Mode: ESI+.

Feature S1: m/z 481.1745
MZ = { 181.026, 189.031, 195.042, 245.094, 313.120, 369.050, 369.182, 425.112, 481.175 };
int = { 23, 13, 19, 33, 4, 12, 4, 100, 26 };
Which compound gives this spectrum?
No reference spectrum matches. Formula candidates: C20H35O9P2+ (100% of fragment height). Neutral losses: C4H8 to 425.112. RT 2.9 min.

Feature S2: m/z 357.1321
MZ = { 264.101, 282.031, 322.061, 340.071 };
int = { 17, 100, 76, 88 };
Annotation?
Ion formula C12H25N2O8S+; adduct and structure open. A better scan would help confirm this. Some main peaks are unassigned, so the spectrum may be mixed. RT 3.0 min.

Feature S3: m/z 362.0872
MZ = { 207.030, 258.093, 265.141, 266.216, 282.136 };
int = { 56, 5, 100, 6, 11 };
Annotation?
Ion formula C12H21NNaO8S+; adduct and structure open. A better scan would help confirm this. Some main peaks are unassigned, so the spectrum may be mixed. RT 3.0 min.

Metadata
Mass spectrometer: LTQ Velos ETD
Sample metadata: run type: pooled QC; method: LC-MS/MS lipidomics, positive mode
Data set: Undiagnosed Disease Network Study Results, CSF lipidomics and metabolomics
